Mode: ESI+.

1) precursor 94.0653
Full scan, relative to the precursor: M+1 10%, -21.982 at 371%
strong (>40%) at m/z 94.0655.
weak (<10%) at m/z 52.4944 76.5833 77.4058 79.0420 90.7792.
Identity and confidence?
The ion is C6H8N+. A better scan would help confirm this. Observed at 7.9 min. CE 35.

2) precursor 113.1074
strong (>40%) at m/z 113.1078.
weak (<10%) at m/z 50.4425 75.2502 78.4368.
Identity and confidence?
The ion is C6H13N2+. A better scan would help confirm this. The spectrum may be mixed. Observed at 7.9 min. CE 35.

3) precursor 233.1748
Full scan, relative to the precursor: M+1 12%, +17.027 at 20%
strong (>40%) at m/z 57.0338 [C3H5O+].
medium (10-40%) at m/z 59.0495 [C3H7O+].
weak (<10%) at m/z 66.2872 66.9202 71.2695 94.3867 139.5407 145.6421 196.7551 203.4201.
What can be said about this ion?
The ion is C12H25O4+. Observed at 7.9 min. CE 35.
Chance of each structure: CC=COCC(C)OCC(C)OCC(C)O as [M+H]+: 0.04 | CC=COC(C)COCC(C)OCC(C)O as [M+H]+ (in silico): 0.03 | Tetrapropylene glycol, CC(O)COC(C)COC(C)COC(C)CO as [M+H-H2O]+: 0.03 | none of these: 0.90

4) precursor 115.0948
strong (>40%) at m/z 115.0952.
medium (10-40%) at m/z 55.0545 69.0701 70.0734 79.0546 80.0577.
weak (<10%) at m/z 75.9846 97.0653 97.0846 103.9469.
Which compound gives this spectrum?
Tentatively Caprolactam, OC1=NCCCCC1 (C6H11NO, [M+H]+). What was isolated is the M+1 isotope of that ion. The spectrum may be mixed. Observed at 7.9 min. CE 35.

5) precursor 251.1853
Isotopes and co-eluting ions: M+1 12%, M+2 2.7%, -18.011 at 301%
strong (>40%) at m/z 59.0495 [C3H7O+].
medium (10-40%) at m/z 57.0337 [C3H5O+] 117.0914 [C6H13O2+] 176.8760.
weak (<10%) at m/z 66.0304 111.1441 112.8961 153.1977 206.0536 217.1469.
Annotation?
Likely formula C12H26O5 ([M+H]+, ion C12H27O5+). Class: Organooxygen compounds. A better scan would help confirm this. Observed at 7.9 min. CE 35.
Chance of each structure for C12H26O5 [M+H]+: Tetrapropylene glycol, CC(O)COC(C)COC(C)COC(C)CO: 0.36 | CC(O)COC(C)COCC(C)OCC(C)O: 0.05 | 3-[3-[3-(3-hydroxypropoxy)propoxy]propoxy]propan-1-ol, OCCCOCCCOCCCOCCCO: 0.05 | none of these: 0.54

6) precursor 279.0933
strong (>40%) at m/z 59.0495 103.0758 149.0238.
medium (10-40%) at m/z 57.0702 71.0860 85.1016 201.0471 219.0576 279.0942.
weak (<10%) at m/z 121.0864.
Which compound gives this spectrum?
Best ion formula, uncertain: C18H16OP+. The spectrum may be mixed. Observed at 8.0 min. CE 35.

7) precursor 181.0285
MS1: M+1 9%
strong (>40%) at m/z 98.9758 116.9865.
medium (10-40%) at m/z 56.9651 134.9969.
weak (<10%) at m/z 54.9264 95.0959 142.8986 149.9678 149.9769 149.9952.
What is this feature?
Likely inorganic or metal-containing ion. Observed at 8.1 min. CE 35.

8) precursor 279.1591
strong (>40%) at m/z 149.0239 [C8H5O3+].
medium (10-40%) at m/z 57.0703 [C4H9+] 59.0495 [C3H7O+] 103.0758 [C5H11O2+] 219.0576.
weak (<10%) at m/z 60.0527 71.0857 [C5H11+] 85.1014 [C6H13+] 104.0792 201.0471.
Identity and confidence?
Likely formula C16H22O4 ([M+H]+, ion C16H23O4+). Class: Benzene and substituted derivatives. The spectrum may be mixed. Observed at 8.1 min. CE 35.
Chance of each structure for C16H22O4 [M+H]+: Diisobutyl phthalate, CC(C)COC(=O)c1ccccc1C(=O)OCC(C)C: 0.16 | Octyl hydrogen phthalate, CCCCCCCCOC(=O)c1ccccc1C(=O)O: 0.07 | Dibutyl phthalate, CCCCOC(=O)c1ccccc1C(=O)OCCCC: 0.06 | none of these: 0.71

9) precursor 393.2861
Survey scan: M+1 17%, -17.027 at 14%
strong (>40%) at m/z 376.2607 [C21H34N3O3+ (loss of NH3)].
medium (10-40%) at m/z 57.0702 [C4H9+] 112.8960 176.8760.
weak (<10%) at m/z 160.9020 247.7332 257.1286 292.2031 [C16H26N3O2+] 302.1865 371.3932.
Annotation?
Tentatively CC(C)(C)C(=O)Nc1cc(NC(=O)C(C)(C)C)cc(NC(=O)C(C)(C)C)c1 (C21H33N3O3, [M+NH4]+). A better scan would help confirm this. Observed at 8.2 min. CE 35.
Chance of each structure for C21H33N3O3 [M+NH4]+: CC(C)(C)C(=O)Nc1cc(NC(=O)C(C)(C)C)cc(NC(=O)C(C)(C)C)c1: 0.55 | none of these: 0.45

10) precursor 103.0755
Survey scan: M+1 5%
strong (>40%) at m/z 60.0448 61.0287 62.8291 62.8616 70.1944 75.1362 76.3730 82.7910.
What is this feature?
Likely formula C5H10O2 ([M+H]+, ion C5H11O2+). Much of the strong signal is not assigned to this ion. Observed at 8.2 min. CE 35.

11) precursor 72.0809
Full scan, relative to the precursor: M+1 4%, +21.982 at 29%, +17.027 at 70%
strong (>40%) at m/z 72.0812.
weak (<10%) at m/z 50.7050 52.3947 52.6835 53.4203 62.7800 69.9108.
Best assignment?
Best ion formula, uncertain: C4H10N+. This ion alone may not settle the call. Observed at 8.3 min. CE 35.

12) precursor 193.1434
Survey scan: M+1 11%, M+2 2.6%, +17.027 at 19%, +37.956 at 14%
strong (>40%) at m/z 59.0495 [C3H7O+].
weak (<10%) at m/z 52.8742 56.3406 57.0337 [C3H5O+] 69.5180 73.5895 102.4169 122.6699 132.6819 173.5329.
What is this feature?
Likely formula C9H20O4 ([M+H]+, ion C9H21O4+). Class: Organooxygen compounds. Observed at 8.3 min. CE 35.
Chance of each structure for C9H20O4 [M+H]+: 2-[2-(2-hydroxypropoxy)propoxy]propan-1-ol, CC(O)COC(C)COC(C)CO: 0.19 | 1-[2-(2-hydroxypropoxy)propoxy]propan-2-ol, CC(O)COCC(C)OCC(C)O: 0.10 | 3-[3-(3-hydroxypropoxy)propoxy]propan-1-ol, OCCCOCCCOCCCO: 0.07 | none of these: 0.64

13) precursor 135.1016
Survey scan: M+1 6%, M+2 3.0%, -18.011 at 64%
strong (>40%) at m/z 59.0493 [C3H7O+ (loss of C3H8O2)].
medium (10-40%) at m/z 59.0508 75.8427 77.2914 130.0613.
Best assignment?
Likely formula C6H14O3 ([M+H]+, ion C6H15O3+). Observed at 8.3 min. CE 35.
Chance of each structure for C6H14O3 [M+H]+: 1,2,6-Hexanetriol, OCCCCC(O)CO: 0.35 | Diglyme, COCCOCCOC: 0.15 | poly(propylene glycol) macromolecule, CC(O)COC(C)CO: 0.07 | none of these: 0.43

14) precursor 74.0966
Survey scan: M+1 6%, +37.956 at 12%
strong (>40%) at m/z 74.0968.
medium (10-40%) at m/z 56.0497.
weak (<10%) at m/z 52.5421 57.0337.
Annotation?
The ion is C4H12N+. Observed at 8.3 min. CE 35.

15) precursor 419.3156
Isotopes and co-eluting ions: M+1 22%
strong (>40%) at m/z 71.0859 [C5H11+] 85.1016 [C6H13+] 149.0238 [C8H5O3+].
medium (10-40%) at m/z 57.0701 [C4H9+] 112.8960 319.0853.
weak (<10%) at m/z 167.1206 212.8528 215.0034 237.8355.
Annotation?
[M+H]+ of C26H42O4; a weak lead is Diisononyl phthalate, CC(C)CCCCCCOC(=O)c1ccccc1C(=O)OCCCCCCC(C)C or something close to it. Class: Benzene and substituted derivatives. A better scan would help confirm this. Observed at 8.3 min. CE 35.
Chance of each structure for C26H42O4 [M+H]+: Diisononyl phthalate, CC(C)CCCCCCOC(=O)c1ccccc1C(=O)OCCCCCCC(C)C: 0.54 | Bis(3,5,5-trimethylhexyl) phthalate, CC(CCOC(=O)c1ccccc1C(=O)OCCC(C)CC(C)(C)C)CC(C)(C)C: 0.05 | bis(2,4-dimethylheptyl) benzene-1,2-dicarboxylate, CCCC(C)CC(C)COC(=O)c1ccccc1C(=O)OCC(C)CC(C)CCC: 0.03 | none of these: 0.38

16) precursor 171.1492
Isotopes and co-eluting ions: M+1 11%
strong (>40%) at m/z 72.0448 [C3H6NO+ (loss of C6H13N)] 89.0714 [C3H9N2O+ (loss of C6H10)] 171.1495 [C9H19N2O+ precursor].
medium (10-40%) at m/z 55.0545 [C4H7+] 83.0859 [C6H11+ (loss of C3H8N2O)] 94.9298 96.9223 112.8960 128.9157.
weak (<10%) at m/z 54.0292.
What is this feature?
Tentatively 3-Cyclohexyl-1,1-dimethylurea, CN(C)C(=O)NC1CCCCC1 (C9H18N2O, [M+H]+). Observed at 8.3 min. CE 35.
Chance of each structure for C9H18N2O [M+H]+: 3-Cyclohexyl-1,1-dimethylurea, CN(C)C(=O)NC1CCCCC1: 0.60 | N,N,4,4,6-pentamethyl-5,6-dihydro-1,3-oxazin-2-amine, CC1CC(C)(C)N=C(N(C)C)O1: 0.05 | none of these: 0.35

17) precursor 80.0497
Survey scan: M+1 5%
strong (>40%) at m/z 80.0499 [C5H6N+ precursor].
weak (<10%) at m/z 53.0389 [C4H5+ (loss of HCN)] 63.9980.
What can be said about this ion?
The ion is C5H6N+. May be an in-source fragment. Observed at 8.3 min. CE 35.

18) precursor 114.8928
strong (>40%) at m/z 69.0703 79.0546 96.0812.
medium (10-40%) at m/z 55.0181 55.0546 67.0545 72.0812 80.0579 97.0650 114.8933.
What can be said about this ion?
No confident formula. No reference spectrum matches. The spectrum may be mixed. Observed at 8.3 min. CE 35.

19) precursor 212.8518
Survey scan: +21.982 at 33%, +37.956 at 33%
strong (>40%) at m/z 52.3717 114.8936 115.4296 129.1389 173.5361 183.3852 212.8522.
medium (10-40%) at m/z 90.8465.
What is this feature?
Likely inorganic or metal-containing ion. A better scan would help confirm this. Observed at 8.3 min. CE 35.

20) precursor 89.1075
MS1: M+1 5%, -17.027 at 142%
strong (>40%) at m/z 72.0812 [C4H10N+ (loss of NH3)].
Identity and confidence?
Likely Putrescine, NCCCCN (C4H12N2, [M+H]+). Class: Organonitrogen compounds. Observed at 8.3 min. CE 35.
Chance of each structure for C4H12N2 [M+H]+: Putrescine, NCCCCN: 0.76 | none of these: 0.24

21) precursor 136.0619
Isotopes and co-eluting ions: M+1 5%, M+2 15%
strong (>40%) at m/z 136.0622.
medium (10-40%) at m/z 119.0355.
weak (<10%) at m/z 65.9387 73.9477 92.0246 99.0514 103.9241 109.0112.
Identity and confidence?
The ion is C5H6N5+. Observed at 8.4 min. CE 35.

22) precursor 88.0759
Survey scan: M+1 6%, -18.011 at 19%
strong (>40%) at m/z 70.0655 [C4H8N+ (loss of H2O)] 88.0761 [C4H10NO+ precursor].
medium (10-40%) at m/z 60.0446 [C2H6NO+ (loss of C2H4)].
weak (<10%) at m/z 51.4200 74.3077 83.7677.
What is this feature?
Likely formula C4H9NO ([M+H]+, ion C4H10NO+). Observed at 8.4 min. CE 35.

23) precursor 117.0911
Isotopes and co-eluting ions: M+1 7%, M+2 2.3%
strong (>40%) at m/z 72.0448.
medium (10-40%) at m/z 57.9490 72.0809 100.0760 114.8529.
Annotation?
Likely formula C6H12O2 ([M+H]+, ion C6H13O2+). Much of the strong signal is not assigned to this ion. Observed at 8.4 min. CE 35.

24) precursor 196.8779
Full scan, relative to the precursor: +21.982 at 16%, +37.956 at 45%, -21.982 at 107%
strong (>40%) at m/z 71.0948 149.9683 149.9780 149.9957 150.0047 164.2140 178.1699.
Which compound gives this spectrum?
Likely inorganic or metal-containing ion. A better scan would help confirm this. Observed at 8.4 min. CE 35.

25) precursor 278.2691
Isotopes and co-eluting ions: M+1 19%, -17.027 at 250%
strong (>40%) at m/z 59.0495 [C3H7O+] 103.0759 [C5H11O2+].
medium (10-40%) at m/z 57.0702 [C4H9+] 71.0859 [C5H11+] 85.1017 [C6H13+] 121.0865 [C5H13O3+].
weak (<10%) at m/z 149.0237 201.0468 219.0579.
Which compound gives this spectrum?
[M+NH4]+ of C15H32O3; a weak lead is 1-[2-(2-methoxyethoxy)ethoxy]decane, CCCCCCCCCCOCCOCCOC or something close to it. Class: Organooxygen compounds. Observed at 8.4 min. CE 35.
Chance of each structure for C15H32O3 [M+NH4]+: 1-[2-(2-methoxyethoxy)ethoxy]decane, CCCCCCCCCCOCCOCCOC: 0.52 | 2-(1-decoxypropan-2-yloxy)ethanol, CCCCCCCCCCOCC(C)OCCO: 0.04 | none of these: 0.44

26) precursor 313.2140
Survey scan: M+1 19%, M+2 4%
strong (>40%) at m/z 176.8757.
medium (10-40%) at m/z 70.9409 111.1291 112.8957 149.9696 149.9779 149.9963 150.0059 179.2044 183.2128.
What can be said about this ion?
The ion is C16H34KO3+. This ion alone may not settle the call. Much of the strong signal is not assigned to this ion. Observed at 8.4 min. CE 35.

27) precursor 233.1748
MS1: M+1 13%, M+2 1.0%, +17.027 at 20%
strong (>40%) at m/z 57.0338 [C3H5O+].
medium (10-40%) at m/z 59.0495 [C3H7O+].
weak (<10%) at m/z 54.0773 58.9112 59.0609 105.8663 126.8554 127.1121 [C8H15O+] 176.8762 204.9779.
Identity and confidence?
Best ion formula, uncertain: C12H25O4+. Observed at 8.4 min. CE 35.
Chance of each structure: CC(O)COC(C)COCC(C)OCC(C)O as [M+H-H2O]+: 0.04 | Tetrapropylene glycol, CC(O)COC(C)COC(C)COC(C)CO as [M+H-H2O]+: 0.04 | CC=COCC(C)OCC(C)OCC(C)O as [M+H]+: 0.03 | none of these: 0.89

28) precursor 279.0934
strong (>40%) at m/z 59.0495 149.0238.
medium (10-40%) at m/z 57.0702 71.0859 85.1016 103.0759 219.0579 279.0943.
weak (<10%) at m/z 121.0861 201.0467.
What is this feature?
Best ion formula, uncertain: C18H16OP+. Much of the strong signal is not assigned to this ion. The spectrum may be mixed. Observed at 8.4 min. CE 35.

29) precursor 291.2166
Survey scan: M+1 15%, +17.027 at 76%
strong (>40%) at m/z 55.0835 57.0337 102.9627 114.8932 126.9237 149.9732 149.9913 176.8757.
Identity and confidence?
Best ion formula, uncertain: C15H31O5+. Much of the strong signal is not assigned to this ion. Observed at 8.5 min. CE 35.

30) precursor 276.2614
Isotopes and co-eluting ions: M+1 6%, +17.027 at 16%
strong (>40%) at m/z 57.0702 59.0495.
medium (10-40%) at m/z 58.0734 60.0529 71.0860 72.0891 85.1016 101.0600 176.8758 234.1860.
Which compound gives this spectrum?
Likely formula C16H34O3 ([M+H]+, ion C16H35O3+). What was isolated is the M+1 isotope of that ion. Observed at 8.5 min. CE 35.

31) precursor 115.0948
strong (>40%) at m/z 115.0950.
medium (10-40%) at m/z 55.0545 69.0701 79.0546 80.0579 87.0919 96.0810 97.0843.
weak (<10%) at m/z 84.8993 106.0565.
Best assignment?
Tentatively Caprolactam, OC1=NCCCCC1 (C6H11NO, [M+H]+). What was isolated is the M+1 isotope of that ion. The spectrum may be mixed. Observed at 8.5 min. CE 35.

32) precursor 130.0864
strong (>40%) at m/z 70.0655 [C4H8N+ (loss of C2H4O2)].
weak (<10%) at m/z 57.0701 60.0559 71.0493 [C4H7O+ (loss of C2H5NO)] 84.0810 [C5H10N+ (loss of CH2O2)] 112.0874 130.0866 [C6H12NO2+ precursor].
What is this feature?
Likely formula C6H11NO2 ([M+H]+, ion C6H12NO2+). The spectrum may be mixed. Observed at 8.6 min. CE 35.

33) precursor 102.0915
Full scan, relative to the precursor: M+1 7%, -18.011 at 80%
strong (>40%) at m/z 60.0448 [C2H6NO+ (loss of C3H6)] 61.0288 102.0918 [C5H12NO+ precursor].
medium (10-40%) at m/z 57.0702 [C4H9+ (loss of CH3NO)] 67.0545 [C5H7+ (loss of H2O + NH3)] 85.0651 [C5H9O+ (loss of NH3)].
weak (<10%) at m/z 74.0602 [C3H8NO+ (loss of C2H4)].
Annotation?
The ion is C5H12NO+. Observed at 8.6 min. CE 35.

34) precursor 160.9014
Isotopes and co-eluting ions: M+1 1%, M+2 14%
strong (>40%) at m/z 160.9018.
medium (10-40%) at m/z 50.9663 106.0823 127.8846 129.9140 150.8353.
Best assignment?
Likely inorganic or metal-containing ion. Observed at 8.6 min. CE 35.

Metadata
Sample origin: Vibrio cholerae
Mass spectrometer: Thermo Fusion Orbitrap
Strain: N16961 background
Genotype: wild type
Method: hilic pos
Material: bacterial cells
This injection: sample source: Bacterial origin
Project: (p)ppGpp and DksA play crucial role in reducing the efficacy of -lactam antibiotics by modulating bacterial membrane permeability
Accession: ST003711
